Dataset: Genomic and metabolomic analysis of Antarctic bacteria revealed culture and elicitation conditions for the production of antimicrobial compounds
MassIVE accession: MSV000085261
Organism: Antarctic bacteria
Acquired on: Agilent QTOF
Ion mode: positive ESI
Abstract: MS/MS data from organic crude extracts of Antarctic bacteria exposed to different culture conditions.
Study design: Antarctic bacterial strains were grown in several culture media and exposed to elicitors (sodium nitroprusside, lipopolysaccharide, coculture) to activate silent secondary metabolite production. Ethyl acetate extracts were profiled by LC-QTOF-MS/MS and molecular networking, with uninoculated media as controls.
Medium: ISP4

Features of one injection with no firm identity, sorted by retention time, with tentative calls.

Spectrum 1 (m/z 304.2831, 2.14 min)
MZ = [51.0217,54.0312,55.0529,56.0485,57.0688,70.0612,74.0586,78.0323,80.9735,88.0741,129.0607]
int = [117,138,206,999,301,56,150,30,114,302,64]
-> Peaks explained: 88.0741 C4H10NO+, 56.0485 C3H6N+. Likely formula C17H37NO3 ([M+H]+, ion C17H38NO3+).
Chance of each structure for C17H37NO3 [M+H]+: 0.12 N,N-bis(2-hydroxyethyl)tridecan-1-amine oxide, CCCCCCCCCCCCC[N+]([O-])(CCO)CCO; 0.03 CCCCCCCCCCCC[N+]([O-])(CCO)CCCO (in silico); 0.85 none of these

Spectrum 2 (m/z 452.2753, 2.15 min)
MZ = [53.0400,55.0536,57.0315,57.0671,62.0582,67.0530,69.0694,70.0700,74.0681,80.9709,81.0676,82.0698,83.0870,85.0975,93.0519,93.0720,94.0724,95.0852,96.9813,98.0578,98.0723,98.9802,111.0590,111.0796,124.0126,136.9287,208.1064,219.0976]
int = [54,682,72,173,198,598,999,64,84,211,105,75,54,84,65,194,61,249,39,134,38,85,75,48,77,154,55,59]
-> Low-mass fragments fit 69.0694 C5H9+, 62.0582 C2H8NO+, 55.0536 C4H7+.

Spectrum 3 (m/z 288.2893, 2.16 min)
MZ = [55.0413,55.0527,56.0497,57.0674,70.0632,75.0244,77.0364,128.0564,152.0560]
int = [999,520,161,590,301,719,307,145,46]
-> The ion is C17H38NO2+. A better scan would help confirm this.
Chance of each structure for C17H34O2 [M+NH4]+: 0.27 FA 17:0, CCCCCCCCCCCCCCCCC(=O)O; 0.12 Methyl hexadecanoate, CCCCCCCCCCCCCCCC(=O)OC; 0.08 Isopropyl myristate, CCCCCCCCCCCCCC(=O)OC(C)C; 0.03 octyl 7-methyloctanoate, CCCCCCCCOC(=O)CCCCCC(C)C; 0.03 Ethyl pentadecanoate, CCCCCCCCCCCCCCC(=O)OCC; 0.47 none of these

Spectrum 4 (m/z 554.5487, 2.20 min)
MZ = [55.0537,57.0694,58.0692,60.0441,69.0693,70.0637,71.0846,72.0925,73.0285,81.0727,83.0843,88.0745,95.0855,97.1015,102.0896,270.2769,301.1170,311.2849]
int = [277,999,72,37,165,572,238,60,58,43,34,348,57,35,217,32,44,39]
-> Assigned ions: 57.0694 C4H9+, 55.0537 C4H7+. Tentative composition C35H72NO3+.

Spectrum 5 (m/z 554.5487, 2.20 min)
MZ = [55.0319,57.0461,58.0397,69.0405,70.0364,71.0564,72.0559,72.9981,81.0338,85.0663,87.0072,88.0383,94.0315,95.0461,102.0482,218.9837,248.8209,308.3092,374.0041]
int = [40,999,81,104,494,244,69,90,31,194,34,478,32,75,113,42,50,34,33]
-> Tentative composition C35H72NO3+. A better scan would help confirm this. Some main peaks are unassigned, so the spectrum may be mixed.

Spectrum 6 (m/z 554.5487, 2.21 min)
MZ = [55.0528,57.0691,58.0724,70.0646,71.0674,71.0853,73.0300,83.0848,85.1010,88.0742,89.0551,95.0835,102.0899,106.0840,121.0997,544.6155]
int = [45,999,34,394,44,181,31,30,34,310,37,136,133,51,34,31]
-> Fragment formulas: 71.0853 C5H11+, 57.0691 C4H9+, 55.0528 C4H7+. Tentative composition C35H72NO3+.

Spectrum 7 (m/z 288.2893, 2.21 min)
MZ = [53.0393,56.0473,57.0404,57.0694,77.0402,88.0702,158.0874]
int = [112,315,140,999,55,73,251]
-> Main product ions: 57.0694 C4H9+, 53.0393 C4H5+. Tentative composition C17H38NO2+.
Chance of each structure for C17H34O2 [M+NH4]+: 0.13 undecyl hexanoate, CCCCCCCCCCCOC(=O)CCCCC; 0.07 decyl heptanoate, CCCCCCCCCCOC(=O)CCCCCC; 0.05 2-ethylhexyl 7-methyloctanoate, CCCCC(CC)COC(=O)CCCCCC(C)C; 0.75 none of these

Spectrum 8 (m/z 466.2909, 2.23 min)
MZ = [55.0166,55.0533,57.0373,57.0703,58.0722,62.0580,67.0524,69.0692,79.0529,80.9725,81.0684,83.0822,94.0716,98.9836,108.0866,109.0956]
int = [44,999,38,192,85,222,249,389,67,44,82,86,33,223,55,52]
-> Peaks explained: 98.9836 H4O4P+, 69.0692 C5H9+, 67.0524 C5H7+, 55.0533 C4H7+. Tentative composition C22H45NO7P+.

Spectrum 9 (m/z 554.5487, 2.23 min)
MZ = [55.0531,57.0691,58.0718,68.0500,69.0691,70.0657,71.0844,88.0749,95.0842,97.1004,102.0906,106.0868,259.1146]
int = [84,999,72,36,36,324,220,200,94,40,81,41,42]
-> Fragment formulas: 95.0842 C7H11+, 71.0844 C5H11+, 57.0691 C4H9+. Tentative composition C35H72NO3+.

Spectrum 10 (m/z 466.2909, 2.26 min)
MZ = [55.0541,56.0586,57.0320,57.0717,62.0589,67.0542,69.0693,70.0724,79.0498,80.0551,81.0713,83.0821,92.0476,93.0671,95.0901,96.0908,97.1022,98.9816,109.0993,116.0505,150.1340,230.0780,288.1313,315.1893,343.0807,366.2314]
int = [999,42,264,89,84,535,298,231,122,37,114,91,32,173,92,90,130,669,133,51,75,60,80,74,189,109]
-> Main product ions: 109.0993 C8H13+, 97.1022 C7H13+, 69.0693 C5H9+, 67.0542 C5H7+, 57.0320 C3H5O+, 55.0541 C4H7+. Tentative composition C22H45NO7P+.

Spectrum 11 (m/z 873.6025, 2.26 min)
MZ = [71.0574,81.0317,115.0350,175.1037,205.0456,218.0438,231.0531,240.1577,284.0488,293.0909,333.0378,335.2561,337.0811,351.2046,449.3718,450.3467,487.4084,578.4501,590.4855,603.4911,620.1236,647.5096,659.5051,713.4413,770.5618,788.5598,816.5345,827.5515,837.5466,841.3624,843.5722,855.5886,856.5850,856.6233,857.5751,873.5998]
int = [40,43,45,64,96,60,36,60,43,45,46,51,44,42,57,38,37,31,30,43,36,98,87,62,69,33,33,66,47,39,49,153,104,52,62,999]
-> Neutral losses: H2O to 855.5886.

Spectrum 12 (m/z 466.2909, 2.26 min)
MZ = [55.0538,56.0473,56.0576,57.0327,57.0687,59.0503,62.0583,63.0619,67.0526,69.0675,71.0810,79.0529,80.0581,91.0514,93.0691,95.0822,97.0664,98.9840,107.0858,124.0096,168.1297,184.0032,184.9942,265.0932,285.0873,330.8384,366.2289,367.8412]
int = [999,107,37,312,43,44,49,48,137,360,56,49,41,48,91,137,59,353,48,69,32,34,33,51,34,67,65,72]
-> Fragment formulas: 98.9840 H4O4P+, 55.0538 C4H7+. Tentative composition C22H45NO7P+. Class: Glycerophospholipids.

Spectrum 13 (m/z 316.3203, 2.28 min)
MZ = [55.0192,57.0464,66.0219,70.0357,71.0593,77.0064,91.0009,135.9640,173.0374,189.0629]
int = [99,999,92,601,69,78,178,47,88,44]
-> The ion is C19H42NO2+. A better scan would help confirm this. Some main peaks are unassigned, so the spectrum may be mixed.

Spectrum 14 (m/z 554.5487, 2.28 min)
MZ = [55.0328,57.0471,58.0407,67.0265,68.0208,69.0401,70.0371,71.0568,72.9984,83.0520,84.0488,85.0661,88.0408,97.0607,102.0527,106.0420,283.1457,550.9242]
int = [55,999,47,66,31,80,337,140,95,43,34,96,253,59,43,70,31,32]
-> Tentative composition C35H72NO3+. A better scan would help confirm this. Some main peaks are unassigned, so the spectrum may be mixed.

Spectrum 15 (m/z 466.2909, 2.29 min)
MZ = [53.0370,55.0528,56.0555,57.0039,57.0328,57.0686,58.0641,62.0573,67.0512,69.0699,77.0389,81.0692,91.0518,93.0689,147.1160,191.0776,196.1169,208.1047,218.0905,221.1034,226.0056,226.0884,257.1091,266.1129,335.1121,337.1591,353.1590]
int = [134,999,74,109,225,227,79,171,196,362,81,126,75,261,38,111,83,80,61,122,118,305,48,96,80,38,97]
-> Likely formula C22H44NO7P ([M+H]+, ion C22H45NO7P+). A better scan would help confirm this.

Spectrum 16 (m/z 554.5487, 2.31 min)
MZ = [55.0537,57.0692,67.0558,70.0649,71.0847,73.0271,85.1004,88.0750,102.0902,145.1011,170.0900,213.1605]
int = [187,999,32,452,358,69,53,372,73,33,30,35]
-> Main product ions: 71.0847 C5H11+, 57.0692 C4H9+. Tentative composition C35H72NO3+.
